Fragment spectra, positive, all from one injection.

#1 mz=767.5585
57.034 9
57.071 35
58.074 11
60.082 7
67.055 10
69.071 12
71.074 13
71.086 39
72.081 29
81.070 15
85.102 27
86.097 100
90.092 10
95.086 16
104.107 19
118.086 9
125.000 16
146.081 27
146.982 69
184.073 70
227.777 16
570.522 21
Fragments with one fitting formula: 118.086 C5H12NO2+, 104.107 C5H14NO+, 95.086 C7H11+, 90.092 C4H12NO+, 86.097 C5H12N+, 85.102 C6H13+, 81.070 C6H9+, 72.081 C4H10N+, 69.071 C5H9+, 67.055 C5H7+. Commonly read as 104.107 (choline), though other structures fit. No formula scored well. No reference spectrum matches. RT 19.7 min.

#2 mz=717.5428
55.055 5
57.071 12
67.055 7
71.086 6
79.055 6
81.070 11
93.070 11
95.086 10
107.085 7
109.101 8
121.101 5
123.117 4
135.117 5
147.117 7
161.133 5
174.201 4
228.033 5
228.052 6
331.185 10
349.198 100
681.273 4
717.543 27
Ion formula probably C45H74NaO5+. RT 20.6 min.

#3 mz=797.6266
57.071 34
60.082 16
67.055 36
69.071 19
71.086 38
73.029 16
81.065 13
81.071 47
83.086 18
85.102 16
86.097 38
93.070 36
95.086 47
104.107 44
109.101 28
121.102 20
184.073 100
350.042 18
Fragments with one fitting formula: 121.102 C9H13+, 109.101 C8H13+, 104.107 C5H14NO+, 95.086 C7H11+, 93.070 C7H9+, 86.097 C5H12N+, 85.102 C6H13+, 83.086 C6H11+, 81.071 C6H9+, 73.029 C3H5O2+. Commonly read as 104.107 (choline), though other structures fit. No formula scored well. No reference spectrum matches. RT 22.0 min.

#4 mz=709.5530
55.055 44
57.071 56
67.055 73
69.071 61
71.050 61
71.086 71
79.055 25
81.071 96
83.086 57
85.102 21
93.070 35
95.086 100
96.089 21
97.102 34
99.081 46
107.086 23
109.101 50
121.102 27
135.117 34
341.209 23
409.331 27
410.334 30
Fragments with one fitting formula: 121.102 C9H13+, 109.101 C8H13+, 107.086 C8H11+, 99.081 C6H11O+, 97.102 C7H13+, 95.086 C7H11+, 93.070 C7H9+, 85.102 C6H13+, 83.086 C6H11+, 81.071 C6H9+, 79.055 C6H7+. No formula scored well. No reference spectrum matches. RT 23.5 min.

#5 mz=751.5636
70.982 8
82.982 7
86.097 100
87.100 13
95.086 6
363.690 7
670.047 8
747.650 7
Fragments with one fitting formula: 95.086 C7H11+, 86.097 C5H12N+. Commonly read as 86.097 (leucine or isoleucine immonium), though other structures fit. No formula scored well. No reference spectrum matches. RT 23.7 min.

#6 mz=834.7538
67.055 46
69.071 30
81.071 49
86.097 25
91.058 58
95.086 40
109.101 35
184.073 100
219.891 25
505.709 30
Fragments with one fitting formula: 109.101 C8H13+, 95.086 C7H11+, 86.097 C5H12N+, 81.071 C6H9+. No formula scored well. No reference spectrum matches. RT 24.9 min.

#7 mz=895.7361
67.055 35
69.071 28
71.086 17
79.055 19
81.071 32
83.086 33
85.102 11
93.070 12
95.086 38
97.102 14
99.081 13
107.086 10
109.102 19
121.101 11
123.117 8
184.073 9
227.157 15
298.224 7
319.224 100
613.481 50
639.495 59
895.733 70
Fragments with one fitting formula: 121.101 C9H13+, 109.102 C8H13+, 107.086 C8H11+, 99.081 C6H11O+, 97.102 C7H13+, 95.086 C7H11+, 93.070 C7H9+, 85.102 C6H13+, 83.086 C6H11+, 81.071 C6H9+, 79.055 C6H7+, 71.086 C5H11+. No formula scored well. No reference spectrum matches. RT 25.0 min.

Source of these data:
Organism: Homo sapiens
Instrument: Q Exactive Plus
Clinical group: lean, no diabetes
Material: blood plasma
Extract: MTBE/methanol
Dataset: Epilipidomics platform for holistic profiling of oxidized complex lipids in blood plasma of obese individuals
